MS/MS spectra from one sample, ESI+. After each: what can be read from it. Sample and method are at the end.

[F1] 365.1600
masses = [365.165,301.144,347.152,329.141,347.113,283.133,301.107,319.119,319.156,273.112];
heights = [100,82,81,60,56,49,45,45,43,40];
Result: Mass differences fit CH2O2 to 319.156, C2H6O to 319.119, CH2O2 + H2O to 301.144. Retention time: 4.4 min.

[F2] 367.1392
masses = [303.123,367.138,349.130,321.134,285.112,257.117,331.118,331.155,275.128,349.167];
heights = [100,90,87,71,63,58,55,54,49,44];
assignment = ["C17H19O5+","precursor","","C17H21O6+","C17H17O4+","C16H17O3+","C18H19O6+","","C16H19O4+",""]
Result: C18H23O8+; most likely C18H22O8 as [M+H]+. No structure assigned. Retention time: 4.4 min.

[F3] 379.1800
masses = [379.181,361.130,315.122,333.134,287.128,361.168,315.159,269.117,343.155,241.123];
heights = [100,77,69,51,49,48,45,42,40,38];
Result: No annotation. Retention time: 4.6 min.

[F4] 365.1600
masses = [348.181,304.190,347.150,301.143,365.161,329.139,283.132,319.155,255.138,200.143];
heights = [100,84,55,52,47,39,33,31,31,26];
assignment = ["","","C19H23O6+","C18H21O4+","precursor","C19H21O5+","C18H19O3+","C18H23O5+","C17H19O2+",""]
Result: C19H25O7+; most likely C19H24O7 as [M+H]+. No structure assigned. Retention time: 4.8 min.

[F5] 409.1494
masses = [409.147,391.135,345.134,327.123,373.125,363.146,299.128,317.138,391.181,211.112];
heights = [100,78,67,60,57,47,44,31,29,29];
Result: Mass differences fit CH2O2 to 363.146, CH2O2 + H2O to 345.134. Retention time: 4.5 min.

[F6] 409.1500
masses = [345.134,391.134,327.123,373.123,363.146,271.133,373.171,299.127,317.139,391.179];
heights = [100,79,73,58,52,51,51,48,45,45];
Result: Mass differences fit CH2O2 to 363.146, CH2O2 + H2O to 345.134. Retention time: 4.7 min.

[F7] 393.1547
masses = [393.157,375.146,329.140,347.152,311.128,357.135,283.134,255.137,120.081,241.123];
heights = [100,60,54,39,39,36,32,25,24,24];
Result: Mass differences fit H2O to 375.146, 2 H2O to 357.135, CH2O2 + H2O to 329.140. By mass alone: 120.081 C8H10N+. Possible markers: 120.081 (phenylalanine immonium). Ranked ion formulas (unconfirmed): C21H21N4O4+ 0.27. Retention time: 4.6 min.

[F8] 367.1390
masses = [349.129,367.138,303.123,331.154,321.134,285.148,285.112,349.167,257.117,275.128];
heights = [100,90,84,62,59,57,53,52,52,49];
assignment = ["C18H21O7+","precursor","C17H19O5+","","C17H21O6+","","C17H17O4+","","C16H17O3+","C16H19O4+"]
Result: C18H23O8+; most likely C18H22O8 as [M+H]+. No structure assigned. Retention time: 4.9 min.

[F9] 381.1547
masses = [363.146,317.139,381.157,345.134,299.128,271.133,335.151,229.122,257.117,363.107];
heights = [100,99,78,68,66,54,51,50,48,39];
assignment = ["","C18H21O5+","precursor","C19H21O6+","C18H19O4+","C17H19O3+","","C15H17O2+","C16H17O3+",""]
Result: C19H25O8+; most likely C19H24O8 as [M+H]+. No structure assigned. Retention time: 4.3 min.

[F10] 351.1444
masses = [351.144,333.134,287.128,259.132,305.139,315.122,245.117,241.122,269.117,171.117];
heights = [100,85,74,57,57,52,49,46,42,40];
assignment = ["precursor","C18H21O6+","C17H19O4+","C16H19O3+","C17H21O5+","C18H19O5+","C15H17O3+","C16H17O2+","C17H17O3+","C13H15+"]
Result: C18H23O7+; most likely C18H22O7 as [M+H]+. No structure assigned. Retention time: 4.8 min.

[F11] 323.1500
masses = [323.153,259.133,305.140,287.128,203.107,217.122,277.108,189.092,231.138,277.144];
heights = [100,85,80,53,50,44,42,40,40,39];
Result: Mass differences fit H2O to 305.140, 2 H2O to 287.128, CH2O2 to 277.144, C2H6O to 277.108. Ranked ion formulas (unconfirmed): C17H23O6+ 0.64. The first would be C17H22O6 as [M+H]+. If C17H23O6+: assigned ions: 305.140 C17H21O5+, 287.128 C17H19O4+, 277.144 C16H21O4+, 277.108 C15H17O5+, 259.133 C16H19O3+, 231.138 C15H19O2+, 217.122 C14H17O2+, 203.107 C13H15O2+, 189.092 C12H13O2+. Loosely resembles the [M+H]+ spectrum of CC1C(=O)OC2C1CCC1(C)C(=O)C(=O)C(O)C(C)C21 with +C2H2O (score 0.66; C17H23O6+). Retention time: 4.7 min.

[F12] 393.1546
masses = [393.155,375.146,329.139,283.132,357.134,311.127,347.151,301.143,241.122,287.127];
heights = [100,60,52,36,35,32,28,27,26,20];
assignment = ["precursor","","C19H21O5+","C18H19O3+","C20H21O6+","C19H19O4+","C19H23O6+","C18H21O4+","C16H17O2+","C17H19O4+"]
Result: Composition C20H25O8+; not identified further. Retention time: 4.7 min.

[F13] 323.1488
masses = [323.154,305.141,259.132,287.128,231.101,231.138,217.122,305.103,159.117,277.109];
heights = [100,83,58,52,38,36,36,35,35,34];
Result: Mass differences fit 2 H2O to 287.128, CH2O2 + H2O to 259.132. By mass alone: 159.117 C12H15+. Retention time: 4.6 min.

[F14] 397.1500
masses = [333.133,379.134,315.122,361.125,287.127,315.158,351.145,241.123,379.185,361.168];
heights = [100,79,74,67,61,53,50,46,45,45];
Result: Mass differences fit CH2O2 to 351.145, CH2O2 + H2O to 333.133. Retention time: 4.8 min.

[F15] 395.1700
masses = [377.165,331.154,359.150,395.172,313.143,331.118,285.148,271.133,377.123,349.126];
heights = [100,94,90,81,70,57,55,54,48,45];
assignment = ["","C19H23O5+","C20H23O6+","precursor","C19H21O4+","C18H19O6+","C18H21O3+","C17H19O3+","",""]
Result: C20H27O8+; most likely C20H26O8 as [M+H]+. No structure assigned. Likely class: Prenol lipids. Retention time: 4.7 min.

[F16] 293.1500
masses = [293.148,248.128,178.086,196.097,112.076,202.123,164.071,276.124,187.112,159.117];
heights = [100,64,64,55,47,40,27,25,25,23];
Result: Mass differences fit NH3 to 276.124, CH3NO to 248.128. Ranked ion formulas (unconfirmed): C15H21N2O4+ 0.83. The first would be C15H20N2O4 as [M+H]+. If C15H21N2O4+: peaks explained: 276.124 C15H18NO4+, 248.128 C14H18NO3+, 202.123 C13H16NO+, 196.097 C10H14NO3+, 187.112 C13H15O+, 178.086 C10H12NO2+, 164.071 C9H10NO2+, 159.117 C12H15+, 112.076 C6H10NO+. Retention time: 4.6 min.

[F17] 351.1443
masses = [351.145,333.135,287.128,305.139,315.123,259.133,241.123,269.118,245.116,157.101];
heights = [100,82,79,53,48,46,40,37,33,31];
assignment = ["precursor","","C17H19O4+","C17H21O5+","C18H19O5+","C16H19O3+","C16H17O2+","C17H17O3+","","C12H13+"]
Result: C18H23O7+; most likely C18H22O7 as [M+H]+. No structure assigned. Retention time: 4.5 min.

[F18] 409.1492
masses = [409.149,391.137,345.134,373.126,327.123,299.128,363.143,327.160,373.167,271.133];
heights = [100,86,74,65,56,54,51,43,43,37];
assignment = ["precursor","","C19H21O6+","","C19H19O5+","C18H19O4+","C19H23O7+","","","C17H19O3+"]
Result: Composition C20H25O9+; not identified further. Retention time: 4.6 min.

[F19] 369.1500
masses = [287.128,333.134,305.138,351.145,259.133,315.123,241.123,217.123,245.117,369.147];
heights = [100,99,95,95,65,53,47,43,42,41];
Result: No annotation. Retention time: 4.7 min.

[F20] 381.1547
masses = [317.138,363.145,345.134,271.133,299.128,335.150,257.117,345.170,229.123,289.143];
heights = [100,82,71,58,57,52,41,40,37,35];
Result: Mass differences fit H2O to 363.145, 2 H2O to 345.134, CH2O2 to 335.150, CH2O2 + H2O to 317.138. Ranked ion formulas (unconfirmed): C19H25O8+ 0.87; C20H21N4O4+ 0.12. The first would be C19H24O8 as [M+H]+. If C19H25O8+: main product ions: 363.145 C19H23O7+, 345.134 C19H21O6+, 335.150 C18H23O6+, 317.138 C18H21O5+, 299.128 C18H19O4+, 289.143 C17H21O4+, 271.133 C17H19O3+, 257.117 C16H17O3+, 229.123 C15H17O2+. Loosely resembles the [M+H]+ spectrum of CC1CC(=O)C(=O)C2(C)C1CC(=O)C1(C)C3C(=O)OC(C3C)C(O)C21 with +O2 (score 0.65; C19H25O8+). Retention time: 4.8 min.

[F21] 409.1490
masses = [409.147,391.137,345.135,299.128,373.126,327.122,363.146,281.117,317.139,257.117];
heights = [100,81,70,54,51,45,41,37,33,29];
assignment = ["precursor","","C19H21O6+","C18H19O4+","","C19H19O5+","","C18H17O3+","C18H21O5+","C16H17O3+"]
Result: Composition C20H25O9+; not identified further. Retention time: 4.4 min.

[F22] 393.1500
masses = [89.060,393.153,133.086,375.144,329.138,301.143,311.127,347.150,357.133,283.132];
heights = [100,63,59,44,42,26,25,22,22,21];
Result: By mass alone: 133.086 C6H13O3+, 89.060 C4H9O2+. Possible markers: 133.086 (polyethylene glycol unit), 89.060 (polyethylene glycol unit). Retention time: 5.0 min.

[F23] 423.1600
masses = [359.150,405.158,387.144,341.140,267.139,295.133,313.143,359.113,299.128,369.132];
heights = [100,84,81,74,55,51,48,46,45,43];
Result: Reads as calcium adduct ion (CaC16H33NO7S+). Retention time: 4.5 min.

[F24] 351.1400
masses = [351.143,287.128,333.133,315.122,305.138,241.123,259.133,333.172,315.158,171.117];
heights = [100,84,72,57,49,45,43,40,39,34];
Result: Reads as calcium adduct ion (CaC18H28O2Cl+). Retention time: 5.0 min.

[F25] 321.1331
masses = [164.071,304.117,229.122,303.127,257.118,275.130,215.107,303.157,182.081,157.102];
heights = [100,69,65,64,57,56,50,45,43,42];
assignment = ["","","C15H17O2+","","C16H17O3+","","C14H15O2+","","","C12H13+"]
Result: C17H21O6+; most likely C17H20O6 as [M+H]+. No structure assigned. A better scan would help confirm this. Retention time: 4.3 min.

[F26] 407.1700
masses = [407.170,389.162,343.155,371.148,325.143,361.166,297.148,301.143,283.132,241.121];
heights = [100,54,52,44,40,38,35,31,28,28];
assignment = ["precursor","","C20H23O5+","C21H23O6+","C20H21O4+","C20H25O6+","C19H21O3+","C18H21O4+","C18H19O3+",""]
Result: C21H27O8+; most likely C21H26O8 as [M+H]+. No structure assigned. Retention time: 5.0 min.

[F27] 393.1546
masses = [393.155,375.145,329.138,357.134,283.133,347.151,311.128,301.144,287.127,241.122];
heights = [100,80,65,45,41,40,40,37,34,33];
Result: Mass differences fit H2O to 375.145, 2 H2O to 357.134, CH2O2 + H2O to 329.138. Ranked ion formulas (unconfirmed): C21H21N4O4+ 0.09. Retention time: 4.5 min.

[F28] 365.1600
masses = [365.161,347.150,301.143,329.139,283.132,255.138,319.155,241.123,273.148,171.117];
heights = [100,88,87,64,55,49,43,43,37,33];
assignment = ["precursor","C19H23O6+","C18H21O4+","C19H21O5+","C18H19O3+","C17H19O2+","C18H23O5+","C16H17O2+","C17H21O3+","C13H15+"]
Result: C19H25O7+; most likely C19H24O7 as [M+H]+. No structure assigned. Retention time: 4.9 min.

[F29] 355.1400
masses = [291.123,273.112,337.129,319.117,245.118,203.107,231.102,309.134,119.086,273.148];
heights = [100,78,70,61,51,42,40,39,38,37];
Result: Mass differences fit H2O to 337.129, CH2O2 to 309.134. Ranked ion formulas (unconfirmed): C17H23O8+ 0.55; C18H19N4O4+ 0.44. The first would be C17H22O8 as [M+H]+. If C17H23O8+: peaks explained: 337.129 C17H21O7+, 319.117 C17H19O6+, 309.134 C16H21O6+, 291.123 C16H19O5+, 273.112 C16H17O4+, 245.118 C15H17O3+, 231.102 C14H15O3+, 203.107 C13H15O2+, 119.086 C9H11+. Retention time: 4.5 min.

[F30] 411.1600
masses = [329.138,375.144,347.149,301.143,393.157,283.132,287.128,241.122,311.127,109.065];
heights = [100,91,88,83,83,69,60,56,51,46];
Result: Reads as calcium adduct ion (CaC15H33NO7S+). Retention time: 4.8 min.

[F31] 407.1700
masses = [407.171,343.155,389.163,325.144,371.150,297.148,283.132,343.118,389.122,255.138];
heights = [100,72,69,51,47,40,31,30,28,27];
assignment = ["precursor","C20H23O5+","","C20H21O4+","C21H23O6+","C19H21O3+","C18H19O3+","C19H19O6+","","C17H19O2+"]
Result: C21H27O8+; most likely C21H26O8 as [M+H]+. No structure assigned. Retention time: 4.9 min.

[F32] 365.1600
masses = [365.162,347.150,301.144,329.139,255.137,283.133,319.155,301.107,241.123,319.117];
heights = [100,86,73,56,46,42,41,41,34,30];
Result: Mass differences fit H2O to 347.150, 2 H2O to 329.139, CH2O2 to 319.155, CH2O2 + H2O to 301.144. Ranked ion formulas (unconfirmed): C19H25O7+ 0.73; C20H21N4O3+ 0.21. The first would be C19H24O7 as [M+H]+. If C19H25O7+: peaks explained: 347.150 C19H23O6+, 329.139 C19H21O5+, 319.155 C18H23O5+, 319.117 C17H19O6+, 301.144 C18H21O4+, 301.107 C17H17O5+, 283.133 C18H19O3+, 255.137 C17H19O2+, 241.123 C16H17O2+. Retention time: 4.7 min.

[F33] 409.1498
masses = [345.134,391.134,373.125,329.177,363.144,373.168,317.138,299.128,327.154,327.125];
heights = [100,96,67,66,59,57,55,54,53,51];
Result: Mass differences fit CH2O2 to 363.144, CH2O2 + H2O to 345.134. Retention time: 4.8 min.

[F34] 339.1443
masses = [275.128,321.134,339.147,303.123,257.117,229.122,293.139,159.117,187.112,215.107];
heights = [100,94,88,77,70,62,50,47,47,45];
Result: Mass differences fit H2O to 321.134, 2 H2O to 303.123, CH2O2 to 293.139, CH2O2 + H2O to 275.128. Ranked ion formulas (unconfirmed): C17H23O7+ 0.88; C18H19N4O3+ 0.12. The first would be C17H22O7 as [M+H]+. If C17H23O7+: peaks explained: 321.134 C17H21O6+, 303.123 C17H19O5+, 293.139 C16H21O5+, 275.128 C16H19O4+, 257.117 C16H17O3+, 229.122 C15H17O2+, 215.107 C14H15O2+, 187.112 C13H15O+, 159.117 C12H15+. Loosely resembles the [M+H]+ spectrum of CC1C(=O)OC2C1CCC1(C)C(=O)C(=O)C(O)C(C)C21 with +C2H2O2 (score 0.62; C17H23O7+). Retention time: 4.5 min.

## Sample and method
Source given for the study: environmental samples
Acquired on: Q Exactive
Material: seawater dissolved organic matter
Method: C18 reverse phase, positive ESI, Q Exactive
Latitude and longitude as deposited: 34.85 N, 121.56 W
Extract: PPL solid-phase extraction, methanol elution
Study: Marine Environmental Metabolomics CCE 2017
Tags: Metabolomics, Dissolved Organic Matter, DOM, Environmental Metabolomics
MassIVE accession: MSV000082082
